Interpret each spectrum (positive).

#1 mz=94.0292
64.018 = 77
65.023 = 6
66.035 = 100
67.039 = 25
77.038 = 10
Neutral losses: CO to 66.035, CH2O to 64.018. Low-mass fragments fit 66.035 C4H4N+. Ranked ion formulas (unconfirmed): C5H4NO+ (score 0.45, explains 64%). tR 1.3 min.

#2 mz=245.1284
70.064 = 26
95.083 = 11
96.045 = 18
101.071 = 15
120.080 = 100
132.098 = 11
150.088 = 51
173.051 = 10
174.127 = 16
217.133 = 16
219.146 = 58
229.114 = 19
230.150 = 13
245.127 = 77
Ion C14H17N2O2+, likely [M+H]+ of C14H16N2O2; structure open. Confidence 0.79. tR 1.3 min.
Possible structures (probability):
- cyclo(L-Phe-D-Pro), O=C1NC(Cc2ccccc2)C(=O)N2CCCC12 as [M+H]+: 0.07
- Prolylyphenylalanine, O=C(O)C(Cc1ccccc1)NC(=O)C1CCCN1 as [M+H-H2O]+: 0.03
- something else: 0.90
Peaks:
- 70.064: C4H8N+
- 96.045: C5H6NO+
- 101.071: C4H9N2O+
- 120.080: C8H10N+
- 174.127: C12H16N+
- 217.133: C13H17N2O+
- 245.127: precursor

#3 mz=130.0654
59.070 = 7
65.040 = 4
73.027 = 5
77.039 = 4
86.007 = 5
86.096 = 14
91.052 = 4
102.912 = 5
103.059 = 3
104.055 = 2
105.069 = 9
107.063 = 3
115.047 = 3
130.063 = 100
Composition C9H8N+; not identified further. This scan alone may not settle the call. tR 1.3 min.

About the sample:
Species: Antarctic bacteria
Mass spectrometer: Agilent QTOF
Preparation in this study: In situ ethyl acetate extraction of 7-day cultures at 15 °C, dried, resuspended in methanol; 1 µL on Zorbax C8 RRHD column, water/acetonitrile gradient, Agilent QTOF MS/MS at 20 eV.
Treatment: untreated control
Medium: CGA
Title: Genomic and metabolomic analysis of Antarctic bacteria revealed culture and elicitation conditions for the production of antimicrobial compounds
Keywords: Metabolome, Antarctic, Bacteria
Accession: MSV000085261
